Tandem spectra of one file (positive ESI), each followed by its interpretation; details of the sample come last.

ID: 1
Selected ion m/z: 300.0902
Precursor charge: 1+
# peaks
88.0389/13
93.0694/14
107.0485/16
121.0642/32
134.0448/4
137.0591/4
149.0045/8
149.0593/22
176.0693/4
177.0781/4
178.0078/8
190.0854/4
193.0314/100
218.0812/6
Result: Ion C13H18NO5S+, likely [M+H]+ of C13H17NO5S; structure open. Confidence 0.74. Elutes at 8.4 min.
Assigned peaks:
- 88.0389: C3H6NO2+
- 93.0694: C7H9+
- 107.0485: C7H7O+
- 121.0642: C8H9O+
- 137.0591: C8H9O2+
- 149.0045: C8H5OS+
- 149.0593: C9H9O2+
- 176.0693: C10H10NO2+
- 190.0854: C11H12NO2+
- 193.0314: C10H9O2S+
- 218.0812: C12H12NO3+

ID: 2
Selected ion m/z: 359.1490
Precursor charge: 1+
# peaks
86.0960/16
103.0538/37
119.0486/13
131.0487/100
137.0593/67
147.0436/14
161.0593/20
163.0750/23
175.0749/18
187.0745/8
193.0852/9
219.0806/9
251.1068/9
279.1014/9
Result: By mass alone: 137.0593 C8H9O2+, 103.0538 C8H7+, 86.0960 C5H12N+. Formula: undetermined. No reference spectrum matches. Elutes at 8.4 min.

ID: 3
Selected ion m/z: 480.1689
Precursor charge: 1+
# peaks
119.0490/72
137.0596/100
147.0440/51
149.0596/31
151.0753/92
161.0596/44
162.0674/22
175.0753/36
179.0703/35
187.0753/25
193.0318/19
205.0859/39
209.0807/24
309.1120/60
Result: Ion formula probably C23H30NO8S+. Confidence 0.79. Elutes at 8.4 min.
Assigned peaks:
- 119.0490: C8H7O+
- 137.0596: C8H9O2+
- 147.0440: C9H7O2+
- 149.0596: C9H9O2+
- 151.0753: C9H11O2+
- 161.0596: C10H9O2+
- 162.0674: C10H10O2+•
- 175.0753: C11H11O2+
- 179.0703: C10H11O3+
- 187.0753: C12H11O2+
- 193.0318: C10H9O2S+
- 205.0859: C12H13O3+
- 209.0807: C11H13O4+
- 309.1120: C19H17O4+

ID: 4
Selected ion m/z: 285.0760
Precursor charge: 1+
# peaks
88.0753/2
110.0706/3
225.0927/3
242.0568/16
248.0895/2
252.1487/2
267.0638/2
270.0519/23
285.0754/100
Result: Tentatively Acacetin, COc1ccc(-c2cc(=O)c3c(O)cc(O)cc3o2)cc1 or a related isomer (C16H12O5, [M+H]+). Confidence 0.52. Elutes at 8.4 min.
Assigned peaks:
- 242.0568: C14H10O4+•
- 267.0638: C16H11O4+
- 270.0519: C15H10O5+•
- 285.0754: C16H13O5+ precursor
Structure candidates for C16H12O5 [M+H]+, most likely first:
- Acacetin, COc1ccc(-c2cc(=O)c3c(O)cc(O)cc3o2)cc1, p=21%
- Genkwanin, COc1cc(O)c2c(=O)cc(-c3ccc(O)cc3)oc2c1, p=8%
- not listed, p=71%

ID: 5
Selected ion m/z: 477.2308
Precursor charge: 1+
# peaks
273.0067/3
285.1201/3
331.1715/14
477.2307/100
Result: Ion formula probably C20H38NaO11+. Confidence 0.62. Elutes at 8.5 min.
Assigned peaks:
- 331.1715: C14H28NaO7+
- 477.2307: C20H38NaO11+ precursor

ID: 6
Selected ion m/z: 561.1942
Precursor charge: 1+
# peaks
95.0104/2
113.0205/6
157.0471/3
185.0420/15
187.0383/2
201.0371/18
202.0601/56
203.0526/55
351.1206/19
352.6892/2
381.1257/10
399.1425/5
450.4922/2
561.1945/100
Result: Tentatively COc1cc(C(OC2OC(CO)C(O)C(O)C2O)C(CO)Oc2ccc(C=CCO)cc2OC)ccc1O or a related isomer (C26H34O12, [M+Na]+). Likely class: Organooxygen compounds. Confidence 0.53. Elutes at 8.5 min.
Assigned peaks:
- 95.0104: C3H4NaO2+
- 113.0205: C3H6NaO3+
- 157.0471: C5H10NaO4+
- 185.0420: C6H10NaO5+
- 201.0371: C6H10NaO6+
- 202.0601: C10H11NaO3+•
- 203.0526: C6H12NaO6+
- 399.1425: C22H23O7+
- 561.1945: C26H34NaO12+ precursor
Structure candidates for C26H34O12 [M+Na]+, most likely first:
- COc1cc(C(OC2OC(CO)C(O)C(O)C2O)C(CO)Oc2ccc(C=CCO)cc2OC)ccc1O, p=23%
- COc1ccc(C(OC2OC(CO)C(O)C(O)C2O)C(CO)Oc2ccc(C=CCO)cc2OC)cc1O, p=10%
- Citrusin A, COc1cc(C=CCO)ccc1OC(CO)C(O)c1ccc(OC2OC(CO)C(O)C(O)C2O)c(OC)c1, p=6%
- COc1cc(C(O)C(COC2OC(CO)C(O)C(O)C2O)Oc2ccc(C=CCO)cc2OC)ccc1O, p=5%
- not listed, p=56%

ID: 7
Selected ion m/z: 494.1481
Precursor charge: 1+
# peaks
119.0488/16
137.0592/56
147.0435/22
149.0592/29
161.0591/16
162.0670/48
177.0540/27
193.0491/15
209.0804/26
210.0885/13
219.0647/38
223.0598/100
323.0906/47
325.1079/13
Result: Probably not a sample metabolite as such: calcium adduct ion, CaC17H32N3O9S+. Confidence 0.63. Elutes at 8.5 min.

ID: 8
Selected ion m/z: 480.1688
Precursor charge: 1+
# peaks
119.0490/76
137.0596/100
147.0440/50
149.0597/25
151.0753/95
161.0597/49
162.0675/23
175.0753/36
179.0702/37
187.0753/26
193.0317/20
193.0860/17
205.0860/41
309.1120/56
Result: Ion formula probably C23H30NO8S+. Confidence 0.79. Elutes at 8.5 min.
Assigned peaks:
- 119.0490: C8H7O+
- 137.0596: C8H9O2+
- 147.0440: C9H7O2+
- 149.0597: C9H9O2+
- 151.0753: C9H11O2+
- 161.0597: C10H9O2+
- 162.0675: C10H10O2+•
- 175.0753: C11H11O2+
- 179.0702: C10H11O3+
- 187.0753: C12H11O2+
- 193.0317: C10H9O2S+
- 193.0860: C11H13O3+
- 205.0860: C12H13O3+
- 309.1120: C19H17O4+

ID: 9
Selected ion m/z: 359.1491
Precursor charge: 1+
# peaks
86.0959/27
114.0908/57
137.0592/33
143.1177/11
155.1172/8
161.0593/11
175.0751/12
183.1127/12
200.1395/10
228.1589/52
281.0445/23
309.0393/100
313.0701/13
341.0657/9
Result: By mass alone: 155.1172 C8H15N2O+, 143.1177 C7H15N2O+, 137.0592 C8H9O2+, 114.0908 C6H12NO+, 86.0959 C5H12N+. Formula: undetermined. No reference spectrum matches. Elutes at 8.5 min.

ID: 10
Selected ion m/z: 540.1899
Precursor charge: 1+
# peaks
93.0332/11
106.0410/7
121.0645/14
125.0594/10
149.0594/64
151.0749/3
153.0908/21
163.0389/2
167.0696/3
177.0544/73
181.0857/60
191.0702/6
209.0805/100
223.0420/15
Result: By mass alone: 153.0908 C9H13O2+, 125.0594 C7H9O2+, 121.0645 C8H9O+, 93.0332 C6H5O+. Ranked ion formulas (unconfirmed): C19H35NNaO15+ 0.12. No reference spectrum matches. Elutes at 8.6 min.

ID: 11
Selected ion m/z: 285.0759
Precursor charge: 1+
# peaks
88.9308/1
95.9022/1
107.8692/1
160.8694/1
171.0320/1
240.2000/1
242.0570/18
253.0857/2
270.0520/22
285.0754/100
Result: Tentatively Acacetin, COc1ccc(-c2cc(=O)c3c(O)cc(O)cc3o2)cc1 or a related isomer (C16H12O5, [M+H]+). Confidence 0.52. Elutes at 8.6 min.
Assigned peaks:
- 242.0570: C14H10O4+•
- 270.0520: C15H10O5+•
- 285.0754: C16H13O5+ precursor
Structure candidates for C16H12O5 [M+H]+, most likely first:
- Acacetin, COc1ccc(-c2cc(=O)c3c(O)cc(O)cc3o2)cc1, p=20%
- Genkwanin, COc1cc(O)c2c(=O)cc(-c3ccc(O)cc3)oc2c1, p=8%
- not listed, p=72%

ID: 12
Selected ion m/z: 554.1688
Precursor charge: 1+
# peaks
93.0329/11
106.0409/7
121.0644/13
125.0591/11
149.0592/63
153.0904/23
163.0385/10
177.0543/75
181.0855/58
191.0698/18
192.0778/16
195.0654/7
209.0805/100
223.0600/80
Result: By mass alone: 153.0904 C9H13O2+, 125.0591 C7H9O2+, 121.0644 C8H9O+, 93.0329 C6H5O+. Ranked ion formulas (unconfirmed): C19H33NNaO16+ 0.09. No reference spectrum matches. Elutes at 8.7 min.

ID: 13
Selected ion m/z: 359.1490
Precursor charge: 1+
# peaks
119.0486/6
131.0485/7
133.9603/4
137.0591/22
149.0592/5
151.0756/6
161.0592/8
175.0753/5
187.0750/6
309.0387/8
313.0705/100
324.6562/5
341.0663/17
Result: Ion C20H23O6+, likely [M+H]+ of C20H22O6; structure open. Some main peaks are unassigned, so the spectrum may be mixed. Elutes at 8.7 min.

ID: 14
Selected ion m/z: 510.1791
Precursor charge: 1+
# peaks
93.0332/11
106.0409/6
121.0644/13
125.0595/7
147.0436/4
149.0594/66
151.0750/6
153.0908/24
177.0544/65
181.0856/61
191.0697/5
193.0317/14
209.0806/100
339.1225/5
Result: By mass alone: 153.0908 C9H13O2+, 151.0750 C9H11O2+, 125.0595 C7H9O2+, 121.0644 C8H9O+, 93.0332 C6H5O+. Ranked ion formulas (unconfirmed): C24H32NO9S+ 0.33; C18H33NNaO14+ 0.32. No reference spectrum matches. Elutes at 8.7 min.

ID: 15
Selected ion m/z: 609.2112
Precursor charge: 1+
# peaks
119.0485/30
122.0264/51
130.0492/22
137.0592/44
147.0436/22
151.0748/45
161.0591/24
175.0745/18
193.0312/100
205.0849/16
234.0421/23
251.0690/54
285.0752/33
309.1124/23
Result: Ion formula probably C28H37N2O11S+. Confidence 0.63. Elutes at 8.7 min.
Assigned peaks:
- 119.0485: C8H7O+
- 122.0264: C3H8NO2S+
- 130.0492: C5H8NO3+
- 137.0592: C8H9O2+
- 147.0436: C9H7O2+
- 151.0748: C9H11O2+
- 161.0591: C10H9O2+
- 175.0745: C11H11O2+
- 193.0312: C10H9O2S+
- 205.0849: C12H13O3+
- 234.0421: C8H12NO5S+
- 285.0752: C16H13O5+

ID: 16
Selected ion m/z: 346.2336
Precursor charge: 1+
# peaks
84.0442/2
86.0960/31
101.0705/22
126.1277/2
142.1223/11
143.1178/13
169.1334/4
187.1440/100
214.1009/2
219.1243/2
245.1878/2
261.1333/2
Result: Tentatively Thr-Leu-Ile, CCC(C)C(NC(=O)C(CC(C)C)NC(=O)C(N)C(C)O)C(=O)O or a related isomer (C16H31N3O5, [M+H]+). Likely class: Polypeptides. Confidence 0.51. Elutes at 8.7 min.
Assigned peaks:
- 86.0960: C5H12N+
- 101.0705: C4H9N2O+
- 142.1223: C8H16NO+
- 143.1178: C7H15N2O+
- 187.1440: C9H19N2O2+
Structure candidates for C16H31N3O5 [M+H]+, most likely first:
- Thr-Ile-Leu, CCC(C)C(NC(=O)C(N)C(C)O)C(=O)NC(CC(C)C)C(=O)O, p=10%
- Thr-Ile-Ile, CCC(C)C(NC(=O)C(NC(=O)C(N)C(C)O)C(C)CC)C(=O)O, p=8%
- Thr-Leu-Ile, CCC(C)C(NC(=O)C(CC(C)C)NC(=O)C(N)C(C)O)C(=O)O, p=5%
- Thr-Leu-Leu, CC(C)CC(NC(=O)C(CC(C)C)NC(=O)C(N)C(C)O)C(=O)O, p=4%
- not listed, p=73%

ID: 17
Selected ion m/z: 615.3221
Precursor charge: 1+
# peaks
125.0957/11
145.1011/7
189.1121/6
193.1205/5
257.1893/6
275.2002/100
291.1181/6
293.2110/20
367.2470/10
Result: By mass alone: 145.1011 C11H13+, 125.0957 C8H13O+. Formula: undetermined. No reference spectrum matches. Elutes at 8.7 min.

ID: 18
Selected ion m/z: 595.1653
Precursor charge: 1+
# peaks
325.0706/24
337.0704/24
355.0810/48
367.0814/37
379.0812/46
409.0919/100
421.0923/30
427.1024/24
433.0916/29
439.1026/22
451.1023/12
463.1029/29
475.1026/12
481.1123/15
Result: Ion formula C27H31O15+; adduct and structure open. Elutes at 8.7 min.

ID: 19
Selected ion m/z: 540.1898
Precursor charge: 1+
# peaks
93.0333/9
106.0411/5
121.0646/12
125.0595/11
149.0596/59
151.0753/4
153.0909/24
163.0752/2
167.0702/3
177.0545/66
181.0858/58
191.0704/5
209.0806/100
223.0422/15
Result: By mass alone: 153.0909 C9H13O2+, 125.0595 C7H9O2+, 121.0646 C8H9O+, 93.0333 C6H5O+. Ranked ion formulas (unconfirmed): C19H35NNaO15+ 0.26. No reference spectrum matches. Elutes at 8.7 min.

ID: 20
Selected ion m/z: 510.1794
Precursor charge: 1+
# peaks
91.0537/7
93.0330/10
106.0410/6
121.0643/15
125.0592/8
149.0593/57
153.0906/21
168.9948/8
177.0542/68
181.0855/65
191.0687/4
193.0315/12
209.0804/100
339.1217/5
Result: Ranked ion formulas (unconfirmed): C24H32NO9S+ 0.81. Assuming C24H32NO9S+: assigned ions: 339.1217 C20H19O5+, 209.0804 C11H13O4+, 193.0315 C10H9O2S+, 191.0687 C11H11O3+, 181.0855 C10H13O3+, 177.0542 C10H9O3+, 168.9948 C7H5O3S+, 153.0906 C9H13O2+, 149.0593 C9H9O2+, 125.0592 C7H9O2+, 121.0643 C8H9O+, 93.0330 C6H5O+, 91.0537 C7H7+. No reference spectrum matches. Elutes at 8.7 min.

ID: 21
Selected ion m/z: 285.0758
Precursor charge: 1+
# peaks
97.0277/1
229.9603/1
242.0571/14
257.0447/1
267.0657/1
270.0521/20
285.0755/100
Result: Tentatively Acacetin, COc1ccc(-c2cc(=O)c3c(O)cc(O)cc3o2)cc1 or a related isomer (C16H12O5, [M+H]+). Confidence 0.53. Elutes at 8.8 min.
Assigned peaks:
- 97.0277: C5H5O2+
- 242.0571: C14H10O4+•
- 270.0521: C15H10O5+•
- 285.0755: C16H13O5+ precursor
Structure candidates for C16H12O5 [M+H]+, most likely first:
- Acacetin, COc1ccc(-c2cc(=O)c3c(O)cc(O)cc3o2)cc1, p=21%
- Genkwanin, COc1cc(O)c2c(=O)cc(-c3ccc(O)cc3)oc2c1, p=8%
- not listed, p=71%

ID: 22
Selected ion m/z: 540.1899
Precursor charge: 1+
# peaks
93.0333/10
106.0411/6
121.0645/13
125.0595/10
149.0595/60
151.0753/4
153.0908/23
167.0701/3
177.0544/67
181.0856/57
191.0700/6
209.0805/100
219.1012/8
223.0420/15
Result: By mass alone: 153.0908 C9H13O2+, 125.0595 C7H9O2+, 121.0645 C8H9O+, 93.0333 C6H5O+. Ranked ion formulas (unconfirmed): C25H34NO10S+ 0.37; C19H35NNaO15+ 0.15. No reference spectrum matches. Elutes at 8.8 min.

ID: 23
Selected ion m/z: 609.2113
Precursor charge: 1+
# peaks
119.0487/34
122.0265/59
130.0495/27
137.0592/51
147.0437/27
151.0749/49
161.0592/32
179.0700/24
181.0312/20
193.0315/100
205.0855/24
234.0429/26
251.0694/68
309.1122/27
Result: Ion formula probably C28H37N2O11S+. Confidence 0.63. Elutes at 8.8 min.
Assigned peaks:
- 119.0487: C8H7O+
- 122.0265: C3H8NO2S+
- 130.0495: C5H8NO3+
- 137.0592: C8H9O2+
- 147.0437: C9H7O2+
- 151.0749: C9H11O2+
- 161.0592: C10H9O2+
- 179.0700: C10H11O3+
- 181.0312: C9H9O2S+
- 193.0315: C10H9O2S+
- 205.0855: C12H13O3+
- 234.0429: C8H12NO5S+

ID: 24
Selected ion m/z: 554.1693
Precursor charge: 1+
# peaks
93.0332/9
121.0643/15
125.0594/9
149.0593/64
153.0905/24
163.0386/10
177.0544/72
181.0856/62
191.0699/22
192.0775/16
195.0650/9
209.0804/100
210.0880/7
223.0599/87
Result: By mass alone: 153.0905 C9H13O2+, 125.0594 C7H9O2+, 121.0643 C8H9O+, 93.0332 C6H5O+. Ranked ion formulas (unconfirmed): C25H32NO11S+ 0.26; C19H33NNaO16+ 0.22. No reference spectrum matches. Elutes at 8.8 min.

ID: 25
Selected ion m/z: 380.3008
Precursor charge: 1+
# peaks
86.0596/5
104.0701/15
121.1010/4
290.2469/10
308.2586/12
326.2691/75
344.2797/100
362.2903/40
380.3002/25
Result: Ion C19H42NO6+, likely [M+H]+ of C19H41NO6; structure open. Elutes at 8.8 min.

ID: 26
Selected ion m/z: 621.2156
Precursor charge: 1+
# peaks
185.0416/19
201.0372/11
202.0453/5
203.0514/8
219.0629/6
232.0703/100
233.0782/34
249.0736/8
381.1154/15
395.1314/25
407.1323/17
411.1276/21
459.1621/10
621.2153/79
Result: Tentatively COc1cc(C(O)C(COC2OC(CO)C(O)C(O)C2O)Oc2c(OC)cc(C=CCO)cc2OC)cc(OC)c1O or a related isomer (C28H38O14, [M+Na]+). Confidence 0.53. Elutes at 8.8 min.
Assigned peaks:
- 185.0416: C6H10NaO5+
- 201.0372: C6H10NaO6+
- 203.0514: C6H12NaO6+
- 219.0629: C10H12NaO4+
- 232.0703: C11H13NaO4+•
- 233.0782: C11H14NaO4+
- 381.1154: C16H22NaO9+
- 395.1314: C19H23O9+
- 407.1323: C20H23O9+
- 411.1276: C19H23O10+
- 459.1621: C22H28NaO9+
- 621.2153: C28H38NaO14+ precursor
Structure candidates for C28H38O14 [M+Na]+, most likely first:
- COc1cc(C(O)C(COC2OC(CO)C(O)C(O)C2O)Oc2c(OC)cc(C=CCO)cc2OC)cc(OC)c1O, p=14%
- not listed, p=86%

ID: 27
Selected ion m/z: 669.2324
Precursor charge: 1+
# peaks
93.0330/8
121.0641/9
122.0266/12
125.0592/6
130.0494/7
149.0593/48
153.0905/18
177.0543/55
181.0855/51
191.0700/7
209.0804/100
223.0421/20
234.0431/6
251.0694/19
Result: By mass alone: 153.0905 C9H13O2+, 130.0494 C5H8NO3+, 125.0592 C7H9O2+, 121.0641 C8H9O+, 93.0330 C6H5O+. Formula: undetermined. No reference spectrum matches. Elutes at 8.8 min.

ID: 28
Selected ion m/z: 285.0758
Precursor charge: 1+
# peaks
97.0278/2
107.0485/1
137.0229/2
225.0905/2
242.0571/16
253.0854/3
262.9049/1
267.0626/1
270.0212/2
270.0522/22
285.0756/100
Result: Tentatively Acacetin, COc1ccc(-c2cc(=O)c3c(O)cc(O)cc3o2)cc1 or a related isomer (C16H12O5, [M+H]+). Confidence 0.52. Elutes at 8.9 min.
Assigned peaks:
- 97.0278: C5H5O2+
- 107.0485: C7H7O+
- 137.0229: C7H5O3+
- 242.0571: C14H10O4+•
- 270.0522: C15H10O5+•
- 285.0756: C16H13O5+ precursor
Structure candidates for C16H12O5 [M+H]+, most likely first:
- Acacetin, COc1ccc(-c2cc(=O)c3c(O)cc(O)cc3o2)cc1, p=20%
- Genkwanin, COc1cc(O)c2c(=O)cc(-c3ccc(O)cc3)oc2c1, p=8%
- not listed, p=72%

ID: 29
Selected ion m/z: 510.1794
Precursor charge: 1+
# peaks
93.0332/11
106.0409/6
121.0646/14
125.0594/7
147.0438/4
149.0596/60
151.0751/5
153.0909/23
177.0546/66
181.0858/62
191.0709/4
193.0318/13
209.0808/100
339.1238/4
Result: By mass alone: 153.0909 C9H13O2+, 151.0751 C9H11O2+, 125.0594 C7H9O2+, 121.0646 C8H9O+, 93.0332 C6H5O+. Ranked ion formulas (unconfirmed): C18H33NNaO14+ 0.37. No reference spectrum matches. Elutes at 8.9 min.

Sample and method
Species: Sorghum bicolor
MS platform: Orbitrap Fusion
Material: root
Method: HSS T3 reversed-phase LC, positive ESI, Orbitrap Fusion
Strain: accession PI29
Dataset: Sorghum Root Metabolomics
Keywords: Sorghum, root, plant
